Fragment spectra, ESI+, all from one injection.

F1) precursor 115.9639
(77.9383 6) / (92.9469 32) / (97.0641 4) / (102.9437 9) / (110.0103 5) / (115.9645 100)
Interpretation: Likely inorganic or metal-containing ion. (p = 0.65). Observed at 7.7 min.

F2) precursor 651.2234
(99.0810 7) <C6H11O+> / (101.0938 4) / (108.0868 10) / (117.0961 7) / (118.0946 7) / (131.0862 4) / (137.1101 4) / (175.1313 6) / (213.1168 5) / (226.1091 4) / (234.1833 4) / (253.0366 4) / (293.1472 4) / (337.1063 100) <C20H17O5+> / (338.1086 21) / (418.7372 4) / (648.4166 5) / (648.5734 4)
Interpretation: Best ion formula, uncertain: C36H36NaO10+. A better scan would help confirm this. (p = 0.73). Observed at 7.7 min.

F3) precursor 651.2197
(87.0408 4) / (89.0572 4) / (108.0878 12) / (130.9987 4) / (157.1222 6) <C9H17O2+> / (175.1003 4) / (175.1326 6) <C9H19O3+> / (206.1319 5) / (209.1478 5) / (215.1610 5) / (233.1771 7) / (337.1058 100) <C18H18NaO5+> / (338.1067 26) / (381.9467 4) / (399.1715 5) <C28H24NaO+> / (408.3062 4) / (647.5684 6) / (648.4352 5)
Interpretation: Best ion formula, uncertain: C36H36NaO10+. A better scan would help confirm this. (p = 0.80). Observed at 7.7 min.

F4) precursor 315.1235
(77.0022 6) / (77.0358 7) / (80.9479 6) / (95.0154 8) / (97.1002 12) / (101.0600 6) <C5H9O2+> / (105.0331 52) <C7H5O+> / (120.0497 6) / (142.9921 7) / (149.0598 100) <C9H9O2+> / (150.0627 12) / (155.1786 10) / (199.0608 8) <C9H11O5+> / (214.9368 8) / (271.8914 10) / (273.0017 7) / (274.8902 8) / (277.2087 6)
Interpretation: Tentatively Diethylene glycol dibenzoate, O=C(OCCOCCOC(=O)c1ccccc1)c1ccccc1 (C18H18O5, [M+H]+). Likely class: Benzene and substituted derivatives. (p = 0.60). Observed at 7.7 min.
Ranked candidates for C18H18O5 [M+H]+: Diethylene glycol dibenzoate, O=C(OCCOCCOC(=O)c1ccccc1)c1ccccc1 60%; 2-[2-(2-benzoyloxyethoxy)ethyl]benzoic acid, O=C(OCCOCCc1ccccc1C(=O)O)c1ccccc1 4%; something else 36%

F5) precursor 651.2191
(87.0418 5) / (97.1055 5) / (108.0859 12) / (115.0763 9) <C6H11O2+> / (137.1035 7) / (150.0970 3) / (175.1298 5) / (233.1776 5) / (278.9860 4) / (313.2810 4) / (337.1058 100) <C18H18NaO5+> / (338.1038 17) / (410.8830 5) / (467.2552 4) / (483.2689 4) / (497.8925 4) / (648.4457 8) / (649.4489 6)
Interpretation: Best ion formula, uncertain: C36H36NaO10+. A better scan would help confirm this. (p = 0.80). Observed at 7.7 min.

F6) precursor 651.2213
(108.0863 17) / (117.0882 7) / (125.0996 3) / (133.0878 4) / (137.1052 3) / (163.0780 3) / (166.1254 4) / (195.1543 3) / (224.1705 4) / (337.1049 100) <C18H18NaO5+> / (338.1091 24) / (346.7690 4) / (355.2651 4) / (447.2172 3) / (567.6223 3) / (597.2276 3) / (598.2320 3) / (649.4406 4)
Interpretation: Best ion formula, uncertain: C36H36NaO10+. (p = 0.80). Observed at 7.7 min.

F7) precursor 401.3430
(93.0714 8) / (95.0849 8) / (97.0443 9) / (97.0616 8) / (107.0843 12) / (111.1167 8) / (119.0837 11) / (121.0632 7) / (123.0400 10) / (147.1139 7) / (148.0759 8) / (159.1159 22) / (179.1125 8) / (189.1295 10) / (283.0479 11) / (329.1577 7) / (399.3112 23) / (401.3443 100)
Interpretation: By mass alone: 111.1167 C8H15+. No formula scored well. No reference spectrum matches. Observed at 7.8 min.

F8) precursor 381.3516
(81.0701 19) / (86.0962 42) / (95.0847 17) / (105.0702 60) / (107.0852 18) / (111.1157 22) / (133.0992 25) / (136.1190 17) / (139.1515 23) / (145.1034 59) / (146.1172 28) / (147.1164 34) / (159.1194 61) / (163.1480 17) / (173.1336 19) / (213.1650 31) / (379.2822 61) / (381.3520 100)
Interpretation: By mass alone: 163.1480 C12H19+, 147.1164 C11H15+, 146.1172 C7H16NO2+, 107.0852 C8H11+, 105.0702 C8H9+, 86.0962 C5H12N+, 81.0701 C6H9+. Possible markers: 86.0962 (leucine or isoleucine immonium). No formula scored well. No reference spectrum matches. Observed at 7.8 min.

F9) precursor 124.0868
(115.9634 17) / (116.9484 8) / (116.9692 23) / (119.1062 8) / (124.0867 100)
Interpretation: Best ion formula, uncertain: C6H10N3+. A better scan would help confirm this. Observed at 7.8 min.

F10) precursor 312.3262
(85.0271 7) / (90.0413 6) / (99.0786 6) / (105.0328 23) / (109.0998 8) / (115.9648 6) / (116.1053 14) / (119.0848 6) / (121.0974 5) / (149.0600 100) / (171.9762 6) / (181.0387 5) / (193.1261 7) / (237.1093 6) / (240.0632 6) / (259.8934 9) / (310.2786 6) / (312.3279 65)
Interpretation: Best ion formula, uncertain: C20H42NO+. The call may need more than this one scan. Some main peaks are unassigned, so the spectrum may be mixed. Observed at 7.8 min.

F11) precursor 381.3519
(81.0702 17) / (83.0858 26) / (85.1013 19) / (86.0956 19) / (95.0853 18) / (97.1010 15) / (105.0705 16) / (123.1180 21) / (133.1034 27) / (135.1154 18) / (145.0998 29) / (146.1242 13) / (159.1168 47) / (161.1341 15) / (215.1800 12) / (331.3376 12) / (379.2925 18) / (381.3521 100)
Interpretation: By mass alone: 159.1168 C12H15+, 97.1010 C7H13+, 95.0853 C7H11+, 85.1013 C6H13+, 83.0858 C6H11+, 81.0702 C6H9+. No formula scored well. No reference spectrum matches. Observed at 7.8 min.

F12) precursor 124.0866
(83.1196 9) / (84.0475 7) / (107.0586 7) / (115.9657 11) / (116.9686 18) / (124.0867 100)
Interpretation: Likely inorganic or metal-containing ion. A better scan would help confirm this. (p = 0.75). Observed at 7.8 min.

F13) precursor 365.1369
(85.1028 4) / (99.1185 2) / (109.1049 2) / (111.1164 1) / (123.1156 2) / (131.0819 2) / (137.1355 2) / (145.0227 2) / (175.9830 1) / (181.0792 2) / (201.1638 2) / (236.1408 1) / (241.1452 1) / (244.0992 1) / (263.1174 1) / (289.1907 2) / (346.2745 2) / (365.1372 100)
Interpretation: Best ion formula, uncertain: C20H22NaO5+. A better scan would help confirm this. Observed at 7.8 min.

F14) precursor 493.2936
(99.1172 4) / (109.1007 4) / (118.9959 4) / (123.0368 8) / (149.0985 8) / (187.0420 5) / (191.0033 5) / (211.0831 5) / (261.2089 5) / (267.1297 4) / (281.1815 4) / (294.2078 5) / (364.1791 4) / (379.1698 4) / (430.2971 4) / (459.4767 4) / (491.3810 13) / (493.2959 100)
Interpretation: By mass alone: 109.1007 C8H13+, 99.1172 C7H15+. No formula scored well. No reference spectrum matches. Observed at 7.8 min.

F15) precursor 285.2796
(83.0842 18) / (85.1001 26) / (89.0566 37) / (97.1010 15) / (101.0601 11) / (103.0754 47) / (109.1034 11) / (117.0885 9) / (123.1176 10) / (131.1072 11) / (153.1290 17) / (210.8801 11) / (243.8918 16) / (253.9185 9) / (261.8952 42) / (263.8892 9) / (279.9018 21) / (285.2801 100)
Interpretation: Composition C18H37O2+; not identified further. Observed at 7.8 min.

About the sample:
Sample origin: Homo sapiens
Instrument: maXis
Material: stool
Recent antibiotic use: <1 month
Extract: ethanol extraction
Clinical group: rotavirus vaccine non-responder
Study: CMI - UVA Fecal Metabolomics 10.11.2018
